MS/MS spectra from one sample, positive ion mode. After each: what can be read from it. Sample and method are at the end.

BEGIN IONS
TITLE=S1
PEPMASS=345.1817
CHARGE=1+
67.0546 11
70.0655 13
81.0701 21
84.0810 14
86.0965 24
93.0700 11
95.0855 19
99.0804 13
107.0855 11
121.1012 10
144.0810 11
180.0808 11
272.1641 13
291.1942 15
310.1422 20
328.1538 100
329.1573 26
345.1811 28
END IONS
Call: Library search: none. Ranked ion formulas (unconfirmed): C19H25N2O4+ 0.60. Assuming C19H25N2O4+: peaks explained: 328.1538 C19H22NO4+, 310.1422 C19H20NO3+, 272.1641 C17H22NO2+, 180.0808 C13H10N+, 144.0810 C10H10N+, 107.0855 C8H11+, 99.0804 C6H11O+, 95.0855 C7H11+, 93.0700 C7H9+, 86.0965 C5H12N+, 84.0810 C5H10N+, 81.0701 C6H9+, 70.0655 C4H8N+, 67.0546 C5H7+. RT = 166 s

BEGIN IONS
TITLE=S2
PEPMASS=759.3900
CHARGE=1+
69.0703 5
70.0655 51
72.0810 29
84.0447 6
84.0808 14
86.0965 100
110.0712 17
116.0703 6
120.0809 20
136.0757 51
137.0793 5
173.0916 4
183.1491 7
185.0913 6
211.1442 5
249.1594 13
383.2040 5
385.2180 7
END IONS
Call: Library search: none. No confident formula. Small ions: 120.0809 C8H10N+, 116.0703 C5H10NO2+, 86.0965 C5H12N+, 84.0808 C5H10N+, 84.0447 C4H6NO+, 72.0810 C4H10N+, 70.0655 C4H8N+, 69.0703 C5H9+. RT = 167 s

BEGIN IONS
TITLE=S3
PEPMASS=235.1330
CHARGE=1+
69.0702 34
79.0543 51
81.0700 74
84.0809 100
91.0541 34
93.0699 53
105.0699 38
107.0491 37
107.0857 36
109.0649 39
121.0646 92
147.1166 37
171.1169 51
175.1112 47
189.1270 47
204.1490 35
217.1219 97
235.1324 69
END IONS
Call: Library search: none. No confident formula. Losses from the precursor: H2O to 217.1219, CH2O2 to 189.1270, C2H4O2 to 175.1112, CH2O2 + H2O to 171.1169. Small ions: 171.1169 C13H15+, 147.1166 C11H15+, 107.0857 C8H11+, 105.0699 C8H9+, 93.0699 C7H9+, 91.0541 C7H7+, 84.0809 C5H10N+, 81.0700 C6H9+, 79.0543 C6H7+, 69.0702 C5H9+. RT = 165 s

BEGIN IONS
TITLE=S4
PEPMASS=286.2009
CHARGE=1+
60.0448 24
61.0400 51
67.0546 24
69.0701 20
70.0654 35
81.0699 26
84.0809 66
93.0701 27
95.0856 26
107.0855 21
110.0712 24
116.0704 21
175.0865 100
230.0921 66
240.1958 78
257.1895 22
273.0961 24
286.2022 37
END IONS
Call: Ion formula probably C15H28NO4+. (p = 0.80). RT = 163 s.
Peaks:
- 60.0448 C2H6NO+
- 67.0546 C5H7+
- 69.0701 C5H9+
- 70.0654 C4H8N+
- 81.0699 C6H9+
- 84.0809 C5H10N+
- 93.0701 C7H9+
- 95.0856 C7H11+
- 107.0855 C8H11+
- 116.0704 C5H10NO2+
- 240.1958 C14H26NO2+
- 286.2022 C15H28NO4+ precursor

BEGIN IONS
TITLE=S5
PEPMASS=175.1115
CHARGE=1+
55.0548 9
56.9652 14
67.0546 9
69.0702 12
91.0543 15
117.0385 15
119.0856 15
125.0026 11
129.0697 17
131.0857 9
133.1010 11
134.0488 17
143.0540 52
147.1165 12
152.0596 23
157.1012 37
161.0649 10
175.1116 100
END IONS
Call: Ion formula probably C12H15O+. May be an in-source fragment. RT = 172 s

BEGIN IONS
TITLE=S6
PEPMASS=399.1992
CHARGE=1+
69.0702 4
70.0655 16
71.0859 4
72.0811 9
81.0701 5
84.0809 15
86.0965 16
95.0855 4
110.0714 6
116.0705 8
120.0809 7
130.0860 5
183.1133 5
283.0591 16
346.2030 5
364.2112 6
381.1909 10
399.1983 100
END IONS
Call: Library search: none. No confident formula. Small ions: 120.0809 C8H10N+, 116.0705 C5H10NO2+, 95.0855 C7H11+, 86.0965 C5H12N+, 84.0809 C5H10N+, 81.0701 C6H9+, 72.0811 C4H10N+, 71.0859 C5H11+, 70.0655 C4H8N+, 69.0702 C5H9+. RT = 169 s

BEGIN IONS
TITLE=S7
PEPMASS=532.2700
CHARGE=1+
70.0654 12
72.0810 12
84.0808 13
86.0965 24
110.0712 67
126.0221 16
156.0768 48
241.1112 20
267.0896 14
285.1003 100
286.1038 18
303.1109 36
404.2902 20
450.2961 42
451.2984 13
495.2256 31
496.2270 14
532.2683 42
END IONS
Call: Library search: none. Ranked ion formulas (unconfirmed): C24H42N3O8S+ 0.16. Small ions: 86.0965 C5H12N+, 84.0808 C5H10N+, 72.0810 C4H10N+, 70.0654 C4H8N+. RT = 170 s

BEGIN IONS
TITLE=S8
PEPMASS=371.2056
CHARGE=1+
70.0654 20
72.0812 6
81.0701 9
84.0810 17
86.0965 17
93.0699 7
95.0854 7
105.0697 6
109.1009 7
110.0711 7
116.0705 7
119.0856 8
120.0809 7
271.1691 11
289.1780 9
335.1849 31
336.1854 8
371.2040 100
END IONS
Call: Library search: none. Ranked ion formulas (unconfirmed): C20H27N4O3+ 0.10. Losses from the precursor: 2 H2O to 335.1849. Small ions: 120.0809 C8H10N+, 119.0856 C9H11+, 116.0705 C5H10NO2+, 109.1009 C8H13+, 105.0697 C8H9+, 95.0854 C7H11+, 93.0699 C7H9+, 86.0965 C5H12N+, 84.0810 C5H10N+, 81.0701 C6H9+, 72.0812 C4H10N+, 70.0654 C4H8N+. RT = 167 s

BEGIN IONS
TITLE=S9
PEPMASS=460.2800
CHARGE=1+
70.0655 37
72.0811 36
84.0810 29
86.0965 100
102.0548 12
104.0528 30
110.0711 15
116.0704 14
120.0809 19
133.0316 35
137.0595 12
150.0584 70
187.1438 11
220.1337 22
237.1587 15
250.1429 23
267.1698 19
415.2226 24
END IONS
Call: Ion formula probably C25H38N3O5+. Another ion of the same compound would help confirm this. (p = 0.63). RT = 169 s.
Peaks:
- 70.0655 C4H8N+
- 72.0811 C4H10N+
- 84.0810 C5H10N+
- 86.0965 C5H12N+
- 102.0548 C4H8NO2+
- 110.0711 C5H8N3+
- 116.0704 C5H10NO2+
- 120.0809 C8H10N+
- 137.0595 C8H9O2+
- 187.1438 C9H19N2O2+
- 220.1337 C13H18NO2+
- 237.1587 C13H21N2O2+
- 250.1429 C14H20NO3+
- 267.1698 C14H23N2O3+
- 415.2226 C23H31N2O5+

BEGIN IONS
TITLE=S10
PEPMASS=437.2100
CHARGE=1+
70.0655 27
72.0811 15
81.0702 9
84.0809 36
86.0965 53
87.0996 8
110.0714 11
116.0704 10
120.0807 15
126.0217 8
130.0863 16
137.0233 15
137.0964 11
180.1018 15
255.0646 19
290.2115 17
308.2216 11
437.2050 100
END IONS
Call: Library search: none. No confident formula. Small ions: 137.0964 C9H13O+, 120.0807 C8H10N+, 116.0704 C5H10NO2+, 86.0965 C5H12N+, 84.0809 C5H10N+, 81.0702 C6H9+, 72.0811 C4H10N+, 70.0655 C4H8N+. RT = 168 s

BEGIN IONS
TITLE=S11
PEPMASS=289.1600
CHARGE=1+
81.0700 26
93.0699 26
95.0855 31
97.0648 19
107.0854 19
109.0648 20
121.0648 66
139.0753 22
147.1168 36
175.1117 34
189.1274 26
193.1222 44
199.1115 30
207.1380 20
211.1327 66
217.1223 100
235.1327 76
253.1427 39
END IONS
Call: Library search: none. No confident formula. Small ions: 107.0854 C8H11+, 95.0855 C7H11+, 93.0699 C7H9+, 81.0700 C6H9+. RT = 165 s

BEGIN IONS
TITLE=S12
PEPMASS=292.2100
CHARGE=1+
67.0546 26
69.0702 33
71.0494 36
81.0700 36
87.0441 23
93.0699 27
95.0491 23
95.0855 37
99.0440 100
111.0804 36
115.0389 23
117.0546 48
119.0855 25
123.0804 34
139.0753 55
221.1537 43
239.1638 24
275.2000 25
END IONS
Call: Tentatively the lipid FA 14:1;O3 (C14H26O5, [M+NH4]+). (p = 0.70). RT = 172 s.
Peaks:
- 67.0546 C5H7+
- 69.0702 C5H9+
- 71.0494 C4H7O+
- 81.0700 C6H9+
- 87.0441 C4H7O2+
- 93.0699 C7H9+
- 95.0491 C6H7O+
- 95.0855 C7H11+
- 99.0440 C5H7O2+
- 111.0804 C7H11O+
- 115.0389 C5H7O3+
- 117.0546 C5H9O3+
- 119.0855 C9H11+
- 123.0804 C8H11O+
- 139.0753 C8H11O2+
- 221.1537 C14H21O2+
- 239.1638 C14H23O3+

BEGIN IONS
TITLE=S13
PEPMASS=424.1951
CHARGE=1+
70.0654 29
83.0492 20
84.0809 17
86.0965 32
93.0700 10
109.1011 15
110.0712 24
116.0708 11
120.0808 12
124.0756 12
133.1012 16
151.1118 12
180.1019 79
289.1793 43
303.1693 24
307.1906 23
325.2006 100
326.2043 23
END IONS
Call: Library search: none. Ranked ion formulas (unconfirmed): C21H30NO8+ 0.46. Small ions: 120.0808 C8H10N+, 116.0708 C5H10NO2+, 109.1011 C8H13+, 93.0700 C7H9+, 86.0965 C5H12N+, 84.0809 C5H10N+, 70.0654 C4H8N+. RT = 167 s

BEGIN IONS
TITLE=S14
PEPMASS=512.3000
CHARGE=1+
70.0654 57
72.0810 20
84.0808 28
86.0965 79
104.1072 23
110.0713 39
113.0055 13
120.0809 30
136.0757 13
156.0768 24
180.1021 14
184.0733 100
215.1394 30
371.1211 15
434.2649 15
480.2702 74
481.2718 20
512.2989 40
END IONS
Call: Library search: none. No confident formula. Small ions: 120.0809 C8H10N+, 104.1072 C5H14NO+, 86.0965 C5H12N+, 84.0808 C5H10N+, 72.0810 C4H10N+, 70.0654 C4H8N+. RT = 166 s

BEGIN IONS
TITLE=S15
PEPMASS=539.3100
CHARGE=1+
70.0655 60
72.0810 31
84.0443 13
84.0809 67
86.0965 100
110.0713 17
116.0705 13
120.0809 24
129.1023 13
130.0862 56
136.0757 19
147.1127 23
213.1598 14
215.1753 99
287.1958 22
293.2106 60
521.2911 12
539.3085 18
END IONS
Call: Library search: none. Ranked ion formulas (unconfirmed): C31H43N2O6+ 0.11. Small ions: 147.1127 C6H15N2O2+, 120.0809 C8H10N+, 116.0705 C5H10NO2+, 86.0965 C5H12N+, 84.0809 C5H10N+, 84.0443 C4H6NO+, 72.0810 C4H10N+, 70.0655 C4H8N+. RT = 168 s

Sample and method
Source: Mus musculus
Instrument: Q Exactive
Preparation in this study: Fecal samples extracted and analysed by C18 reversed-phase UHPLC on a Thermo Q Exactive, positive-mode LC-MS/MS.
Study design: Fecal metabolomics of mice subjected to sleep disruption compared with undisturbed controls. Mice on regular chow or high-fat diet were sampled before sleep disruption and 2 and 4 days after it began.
Medium: regular chow diet
Material: feces
Treatment: control (no sleep disruption)
Strain: C57BL/6N
Latitude and longitude as deposited: 42.06 N, 87.67 W
Time: before sleep disruption
Method: C18 RP UHPLC, Q Exactive, positive mode
Title: ONR MouseStudy
Keywords: Sleep Disruption
